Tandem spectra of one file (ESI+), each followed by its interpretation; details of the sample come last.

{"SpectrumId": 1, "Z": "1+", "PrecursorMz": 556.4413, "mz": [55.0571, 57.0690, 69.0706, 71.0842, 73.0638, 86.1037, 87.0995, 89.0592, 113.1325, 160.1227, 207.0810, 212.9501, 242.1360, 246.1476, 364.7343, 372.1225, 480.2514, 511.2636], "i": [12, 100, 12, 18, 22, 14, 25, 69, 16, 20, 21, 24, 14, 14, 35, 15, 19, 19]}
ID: Likely formula C28H58O9 ([M+NH4]+, ion C28H62NO9+). RT = 197 s

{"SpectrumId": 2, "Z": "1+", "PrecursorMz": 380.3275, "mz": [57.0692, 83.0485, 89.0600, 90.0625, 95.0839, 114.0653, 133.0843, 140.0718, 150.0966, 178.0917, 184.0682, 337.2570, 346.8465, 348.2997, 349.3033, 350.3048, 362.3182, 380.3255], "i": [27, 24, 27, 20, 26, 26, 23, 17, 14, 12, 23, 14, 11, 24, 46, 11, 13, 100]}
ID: Mass differences fit H2O to 362.3182, CH4O to 348.2997. Small ions: 114.0653 C4H8N3O+, 89.0600 C4H9O2+, 57.0692 C4H9+. Often a marker: 89.0600 (polyethylene glycol unit); isomers are possible. RT = 197 s

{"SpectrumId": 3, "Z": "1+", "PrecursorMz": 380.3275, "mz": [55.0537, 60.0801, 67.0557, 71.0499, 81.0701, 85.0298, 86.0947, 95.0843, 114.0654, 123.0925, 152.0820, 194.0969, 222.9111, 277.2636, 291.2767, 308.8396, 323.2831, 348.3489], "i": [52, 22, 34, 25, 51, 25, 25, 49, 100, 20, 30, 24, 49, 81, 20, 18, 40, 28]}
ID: Ranked ion formulas (unconfirmed): C22H42N3O2+ (51% of fragment height). Small ions: 114.0654 C4H8N3O+, 81.0701 C6H9+, 71.0499 C4H7O+, 60.0801 C3H10N+, 55.0537 C4H7+. RT = 197 s

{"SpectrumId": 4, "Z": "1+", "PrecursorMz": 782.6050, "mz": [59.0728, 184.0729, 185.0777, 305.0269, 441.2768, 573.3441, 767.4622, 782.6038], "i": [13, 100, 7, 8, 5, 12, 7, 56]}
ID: Tentative composition C45H85NO7P+. Estimated probability 0.78. RT = 198 s.
Peak assignments: m/z 441.2768 C24H42O5P+; m/z 782.6038 C45H85NO7P+ precursor

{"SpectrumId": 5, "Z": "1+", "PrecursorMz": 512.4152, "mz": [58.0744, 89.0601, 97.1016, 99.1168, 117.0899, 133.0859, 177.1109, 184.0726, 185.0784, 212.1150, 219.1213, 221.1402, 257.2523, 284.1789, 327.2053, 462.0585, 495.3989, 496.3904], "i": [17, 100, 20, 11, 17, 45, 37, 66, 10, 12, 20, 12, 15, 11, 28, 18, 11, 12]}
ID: Small ions: 133.0859 C6H13O3+, 99.1168 C7H15+, 97.1016 C7H13+, 89.0601 C4H9O2+. Often a marker: 133.0859 (polyethylene glycol unit), 89.0601 (polyethylene glycol unit); isomers are possible. RT = 198 s

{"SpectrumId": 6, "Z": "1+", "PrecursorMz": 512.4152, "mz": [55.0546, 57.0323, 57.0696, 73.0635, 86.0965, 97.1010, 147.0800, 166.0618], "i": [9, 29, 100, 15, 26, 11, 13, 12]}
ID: The ion is C26H58NO8+. A better scan would help confirm this. Estimated probability 0.92. RT = 199 s.
Peak assignments: m/z 55.0546 C4H7+; m/z 57.0696 C4H9+; m/z 97.1010 C7H13+; m/z 147.0800 C10H11O+; m/z 166.0618 C9H10O3+•

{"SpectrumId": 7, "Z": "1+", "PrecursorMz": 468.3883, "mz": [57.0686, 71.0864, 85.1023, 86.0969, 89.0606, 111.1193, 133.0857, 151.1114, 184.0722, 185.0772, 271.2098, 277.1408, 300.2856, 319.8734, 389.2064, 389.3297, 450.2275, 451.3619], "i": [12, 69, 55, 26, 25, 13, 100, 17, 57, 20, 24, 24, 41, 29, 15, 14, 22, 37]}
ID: Mass differences fit NH3 to 451.3619. Small ions: 86.0969 C5H12N+, 71.0864 C5H11+. RT = 200 s

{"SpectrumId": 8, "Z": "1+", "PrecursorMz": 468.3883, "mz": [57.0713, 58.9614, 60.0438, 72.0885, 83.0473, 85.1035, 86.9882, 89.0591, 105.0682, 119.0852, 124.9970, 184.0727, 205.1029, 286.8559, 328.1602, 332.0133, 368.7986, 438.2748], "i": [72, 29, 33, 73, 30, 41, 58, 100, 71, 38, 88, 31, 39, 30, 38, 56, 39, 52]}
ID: Small ions: 119.0852 C9H11+, 89.0591 C4H9O2+, 60.0438 C2H6NO+. Often a marker: 89.0591 (polyethylene glycol unit); isomers are possible. RT = 200 s

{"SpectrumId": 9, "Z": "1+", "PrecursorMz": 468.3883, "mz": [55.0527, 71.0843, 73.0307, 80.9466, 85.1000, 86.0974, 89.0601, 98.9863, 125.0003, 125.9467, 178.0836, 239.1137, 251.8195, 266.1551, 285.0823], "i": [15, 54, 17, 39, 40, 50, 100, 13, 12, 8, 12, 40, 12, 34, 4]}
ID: Tentative composition C24H54NO7+. A better scan would help confirm this. RT = 200 s

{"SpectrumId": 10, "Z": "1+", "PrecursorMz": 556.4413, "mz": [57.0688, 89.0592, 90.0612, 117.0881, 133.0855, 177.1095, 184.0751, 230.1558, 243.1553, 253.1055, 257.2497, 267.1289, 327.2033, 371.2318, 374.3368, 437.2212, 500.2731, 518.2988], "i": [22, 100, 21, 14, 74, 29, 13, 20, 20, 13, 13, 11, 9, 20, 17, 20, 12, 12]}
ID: Likely formula C28H58O9 ([M+NH4]+, ion C28H62NO9+). RT = 200 s

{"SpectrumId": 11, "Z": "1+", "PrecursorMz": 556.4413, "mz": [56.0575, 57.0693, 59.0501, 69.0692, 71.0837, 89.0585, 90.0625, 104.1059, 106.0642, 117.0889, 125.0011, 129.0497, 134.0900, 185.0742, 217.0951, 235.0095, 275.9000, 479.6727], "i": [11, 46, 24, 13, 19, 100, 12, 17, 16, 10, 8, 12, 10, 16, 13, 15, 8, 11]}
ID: Likely formula C28H58O9 ([M+NH4]+, ion C28H62NO9+). RT = 201 s

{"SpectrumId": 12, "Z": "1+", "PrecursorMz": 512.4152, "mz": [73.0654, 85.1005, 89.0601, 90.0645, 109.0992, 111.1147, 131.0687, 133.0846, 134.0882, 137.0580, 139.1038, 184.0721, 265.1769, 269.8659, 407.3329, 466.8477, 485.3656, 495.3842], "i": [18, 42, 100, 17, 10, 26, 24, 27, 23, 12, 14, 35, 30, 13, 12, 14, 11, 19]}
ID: Small ions: 89.0601 C4H9O2+, 85.1005 C6H13+, 73.0654 C4H9O+. Often a marker: 89.0601 (polyethylene glycol unit); isomers are possible. RT = 201 s

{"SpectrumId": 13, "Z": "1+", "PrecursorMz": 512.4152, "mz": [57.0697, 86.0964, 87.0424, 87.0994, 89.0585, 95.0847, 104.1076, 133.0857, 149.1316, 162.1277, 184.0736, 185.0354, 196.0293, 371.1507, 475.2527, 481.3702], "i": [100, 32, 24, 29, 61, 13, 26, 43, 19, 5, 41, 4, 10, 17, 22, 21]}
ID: Small ions: 149.1316 C11H17+, 104.1076 C5H14NO+, 95.0847 C7H11+, 86.0964 C5H12N+, 57.0697 C4H9+. Often a marker: 104.1076 (choline); isomers are possible. RT = 201 s

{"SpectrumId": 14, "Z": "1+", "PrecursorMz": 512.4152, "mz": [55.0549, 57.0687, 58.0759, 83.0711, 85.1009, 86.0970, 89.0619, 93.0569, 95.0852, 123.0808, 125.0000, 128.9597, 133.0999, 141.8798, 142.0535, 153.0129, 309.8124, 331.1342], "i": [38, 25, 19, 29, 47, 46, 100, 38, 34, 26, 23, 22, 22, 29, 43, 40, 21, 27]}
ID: The ion is C26H58NO8+. A better scan would help confirm this. Much of the strong signal is not assigned to this ion. RT = 201 s

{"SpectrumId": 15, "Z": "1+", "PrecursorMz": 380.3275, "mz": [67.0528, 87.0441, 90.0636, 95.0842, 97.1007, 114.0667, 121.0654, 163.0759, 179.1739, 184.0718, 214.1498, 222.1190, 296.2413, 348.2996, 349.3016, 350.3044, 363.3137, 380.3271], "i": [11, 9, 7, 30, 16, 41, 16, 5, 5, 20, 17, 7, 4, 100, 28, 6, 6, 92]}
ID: Ranked ion formulas (unconfirmed): C22H42N3O2+ (47% of fragment height). Mass differences fit CH4O to 348.2996. Small ions: 121.0654 C8H9O+, 97.1007 C7H13+, 87.0441 C4H7O2+. RT = 201 s

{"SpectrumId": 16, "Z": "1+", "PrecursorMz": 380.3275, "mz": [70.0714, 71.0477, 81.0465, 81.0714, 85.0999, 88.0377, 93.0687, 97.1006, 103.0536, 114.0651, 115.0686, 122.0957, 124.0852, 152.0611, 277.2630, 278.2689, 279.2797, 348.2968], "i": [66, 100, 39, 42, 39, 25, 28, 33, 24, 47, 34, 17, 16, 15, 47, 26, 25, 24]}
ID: Small ions: 122.0957 C8H12N+, 103.0536 C8H7+, 97.1006 C7H13+. RT = 201 s

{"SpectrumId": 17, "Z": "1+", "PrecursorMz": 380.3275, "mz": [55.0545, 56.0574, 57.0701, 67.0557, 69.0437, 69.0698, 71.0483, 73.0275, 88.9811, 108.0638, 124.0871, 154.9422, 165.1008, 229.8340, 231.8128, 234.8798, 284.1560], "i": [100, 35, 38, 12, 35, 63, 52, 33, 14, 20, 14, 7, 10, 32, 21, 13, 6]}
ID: Ranked ion formulas (unconfirmed): C22H42N3O2+ (47% of fragment height). Small ions: 73.0275 C3H5O2+, 69.0698 C5H9+, 57.0701 C4H9+, 55.0545 C4H7+. RT = 202 s

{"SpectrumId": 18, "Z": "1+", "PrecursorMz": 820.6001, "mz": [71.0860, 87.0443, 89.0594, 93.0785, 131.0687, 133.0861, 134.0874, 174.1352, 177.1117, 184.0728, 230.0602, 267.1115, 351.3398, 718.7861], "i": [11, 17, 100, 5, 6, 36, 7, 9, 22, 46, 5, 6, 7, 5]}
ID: Small ions: 133.0861 C6H13O3+, 89.0594 C4H9O2+, 87.0443 C4H7O2+, 71.0860 C5H11+. Often a marker: 133.0861 (polyethylene glycol unit), 89.0594 (polyethylene glycol unit); isomers are possible. RT = 202 s

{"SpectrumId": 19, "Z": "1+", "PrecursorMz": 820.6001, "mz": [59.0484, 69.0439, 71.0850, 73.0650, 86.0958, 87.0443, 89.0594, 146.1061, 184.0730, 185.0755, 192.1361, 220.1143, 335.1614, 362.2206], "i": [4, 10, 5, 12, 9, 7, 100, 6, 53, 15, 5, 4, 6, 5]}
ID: Small ions: 89.0594 C4H9O2+, 87.0443 C4H7O2+, 86.0958 C5H12N+, 73.0650 C4H9O+, 69.0439 C3H5N2+. Often a marker: 89.0594 (polyethylene glycol unit); isomers are possible. RT = 202 s

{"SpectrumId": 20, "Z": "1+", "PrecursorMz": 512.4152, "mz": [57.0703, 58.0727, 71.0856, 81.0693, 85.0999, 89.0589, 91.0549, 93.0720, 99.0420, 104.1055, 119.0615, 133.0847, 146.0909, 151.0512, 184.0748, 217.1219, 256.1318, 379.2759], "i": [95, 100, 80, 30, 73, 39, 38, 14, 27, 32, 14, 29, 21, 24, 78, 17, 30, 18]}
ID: Small ions: 91.0549 C7H7+, 89.0589 C4H9O2+, 81.0693 C6H9+, 71.0856 C5H11+, 57.0703 C4H9+. Often a marker: 91.0549 (benzyl or tropylium), 89.0589 (polyethylene glycol unit); isomers are possible. RT = 203 s

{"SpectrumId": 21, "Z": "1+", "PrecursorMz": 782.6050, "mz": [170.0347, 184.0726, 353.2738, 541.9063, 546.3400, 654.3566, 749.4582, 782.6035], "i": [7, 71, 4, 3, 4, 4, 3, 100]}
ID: Tentative composition C45H85NO7P+. Likely class: Glycerophospholipids. Estimated probability 0.86. RT = 203 s

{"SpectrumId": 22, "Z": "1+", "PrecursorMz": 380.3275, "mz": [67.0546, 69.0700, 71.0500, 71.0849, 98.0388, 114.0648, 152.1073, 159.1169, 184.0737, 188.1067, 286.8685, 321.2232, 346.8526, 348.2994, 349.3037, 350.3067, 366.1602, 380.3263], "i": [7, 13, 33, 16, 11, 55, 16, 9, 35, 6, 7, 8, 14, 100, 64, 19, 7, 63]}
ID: Small ions: 159.1169 C12H15+, 152.1073 C9H14NO+, 71.0849 C5H11+, 71.0500 C4H7O+, 69.0700 C5H9+, 67.0546 C5H7+. RT = 204 s

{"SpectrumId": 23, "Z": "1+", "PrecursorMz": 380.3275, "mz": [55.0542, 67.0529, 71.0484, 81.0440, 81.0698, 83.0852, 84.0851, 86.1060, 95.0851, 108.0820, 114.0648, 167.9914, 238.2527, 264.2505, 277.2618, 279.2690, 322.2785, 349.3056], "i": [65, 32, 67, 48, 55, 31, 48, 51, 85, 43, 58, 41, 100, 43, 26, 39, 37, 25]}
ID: Tentative composition C22H42N3O2+. Estimated probability 0.57. RT = 204 s.
Peak assignments: m/z 55.0542 C4H7+; m/z 71.0484 C4H7O+; m/z 81.0440 C4H5N2+; m/z 81.0698 C6H9+; m/z 83.0852 C6H11+; m/z 95.0851 C7H11+; m/z 238.2527 C16H32N+; m/z 279.2690 C19H35O+

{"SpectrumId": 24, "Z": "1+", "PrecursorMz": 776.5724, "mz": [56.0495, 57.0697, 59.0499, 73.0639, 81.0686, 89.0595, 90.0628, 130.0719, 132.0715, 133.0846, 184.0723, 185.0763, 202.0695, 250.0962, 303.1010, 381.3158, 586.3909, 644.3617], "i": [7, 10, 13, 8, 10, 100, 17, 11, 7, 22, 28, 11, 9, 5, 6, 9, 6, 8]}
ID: [M+NH4]+ of C38H78O14; a weak lead is CCCCCCCCCCCCOCCOCCOCCOCCOCCOCCOCCOCCOCCOCCOCCOCCOCCO or something close to it. Likely class: Organooxygen compounds. A better scan would help confirm this. Estimated probability 0.51. RT = 204 s.
Structure candidates for C38H78O14 [M+NH4]+, most likely first: 26% CCCCCCCCCCCCOCCOCCOCCOCCOCCOCCOCCOCCOCCOCCOCCOCCOCCO; 74% none of these
Peak assignments: m/z 57.0697 C4H9+; m/z 59.0499 C3H7O+; m/z 73.0639 C4H9O+; m/z 89.0595 C4H9O2+; m/z 381.3158 C27H41O+

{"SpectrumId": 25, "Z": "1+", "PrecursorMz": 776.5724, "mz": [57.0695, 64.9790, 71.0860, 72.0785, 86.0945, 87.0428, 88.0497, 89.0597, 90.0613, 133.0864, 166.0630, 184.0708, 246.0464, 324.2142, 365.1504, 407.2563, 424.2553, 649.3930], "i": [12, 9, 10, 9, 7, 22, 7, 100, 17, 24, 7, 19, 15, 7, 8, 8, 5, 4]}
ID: [M+NH4]+ of C38H78O14; a weak lead is CCCCCCCCCCCCOCCOCCOCCOCCOCCOCCOCCOCCOCCOCCOCCOCCOCCO or something close to it. Likely class: Organooxygen compounds. A better scan would help confirm this. Estimated probability 0.51. RT = 205 s.
Structure candidates for C38H78O14 [M+NH4]+, most likely first: 30% CCCCCCCCCCCCOCCOCCOCCOCCOCCOCCOCCOCCOCCOCCOCCOCCOCCO; 70% none of these
Peak assignments: m/z 57.0695 C4H9+; m/z 71.0860 C5H11+; m/z 89.0597 C4H9O2+; m/z 133.0864 C6H13O3+; m/z 407.2563 C27H35O3+; m/z 424.2553 C19H38NO9+

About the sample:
Species: Tunicata
MS platform: 6545 Q-TOF LC/MS
Preparation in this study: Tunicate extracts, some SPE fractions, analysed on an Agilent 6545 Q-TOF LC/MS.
Material: tunicate
Method: Agilent 6545 Q-TOF LC/MS
Data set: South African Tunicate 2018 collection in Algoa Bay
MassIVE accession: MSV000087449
